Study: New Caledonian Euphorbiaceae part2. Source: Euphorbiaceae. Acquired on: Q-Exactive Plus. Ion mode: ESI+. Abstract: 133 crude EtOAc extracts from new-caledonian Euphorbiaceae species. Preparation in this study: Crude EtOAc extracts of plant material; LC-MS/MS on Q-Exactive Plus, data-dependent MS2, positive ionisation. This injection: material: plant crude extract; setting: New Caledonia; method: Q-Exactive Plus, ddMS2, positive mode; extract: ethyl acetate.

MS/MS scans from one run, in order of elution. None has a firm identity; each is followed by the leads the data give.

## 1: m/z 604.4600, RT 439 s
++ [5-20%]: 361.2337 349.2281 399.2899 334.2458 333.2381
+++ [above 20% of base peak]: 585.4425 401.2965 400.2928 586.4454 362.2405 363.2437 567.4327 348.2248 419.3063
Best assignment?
Not annotated.

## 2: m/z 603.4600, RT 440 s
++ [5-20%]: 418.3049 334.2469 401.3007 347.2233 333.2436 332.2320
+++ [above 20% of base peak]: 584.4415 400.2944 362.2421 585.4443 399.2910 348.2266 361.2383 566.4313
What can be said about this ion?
No confident match or formula.

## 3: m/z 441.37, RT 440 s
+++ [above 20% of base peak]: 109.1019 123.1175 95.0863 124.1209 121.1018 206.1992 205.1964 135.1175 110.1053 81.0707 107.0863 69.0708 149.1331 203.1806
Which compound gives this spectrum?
Low-mass fragments fit 149.1331 C11H17+, 123.1175 C9H15+, 109.1019 C8H13+, 107.0863 C8H11+, 95.0863 C7H11+.

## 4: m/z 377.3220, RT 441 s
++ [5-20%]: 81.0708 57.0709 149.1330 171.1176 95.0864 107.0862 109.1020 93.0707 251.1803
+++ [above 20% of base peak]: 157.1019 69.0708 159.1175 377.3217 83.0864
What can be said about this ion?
Low-mass fragments fit 171.1176 C13H15+, 159.1175 C12H15+, 157.1019 C12H13+, 149.1330 C11H17+, 109.1020 C8H13+, 107.0862 C8H11+, 95.0864 C7H11+, 93.0707 C7H9+.

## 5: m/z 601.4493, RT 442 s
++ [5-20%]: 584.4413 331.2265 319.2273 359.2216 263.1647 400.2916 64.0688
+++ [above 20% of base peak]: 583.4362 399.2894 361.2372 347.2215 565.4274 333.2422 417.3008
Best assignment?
No annotation.

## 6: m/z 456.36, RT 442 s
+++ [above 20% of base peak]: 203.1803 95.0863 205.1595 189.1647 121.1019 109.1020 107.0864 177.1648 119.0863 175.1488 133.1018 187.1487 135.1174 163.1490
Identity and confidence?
Low-mass fragments fit 163.1490 C12H19+, 133.1018 C10H13+, 119.0863 C9H11+, 109.1020 C8H13+, 107.0864 C8H11+, 95.0863 C7H11+.

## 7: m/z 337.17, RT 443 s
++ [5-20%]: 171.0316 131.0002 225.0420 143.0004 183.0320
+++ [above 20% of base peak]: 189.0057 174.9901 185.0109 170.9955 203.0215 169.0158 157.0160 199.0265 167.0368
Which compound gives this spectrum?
Reads as nickel adduct ion (NiC15H35O2S+).

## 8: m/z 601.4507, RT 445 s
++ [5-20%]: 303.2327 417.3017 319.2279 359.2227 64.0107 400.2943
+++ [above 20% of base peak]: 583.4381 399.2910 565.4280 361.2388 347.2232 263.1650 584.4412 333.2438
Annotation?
Unknown.
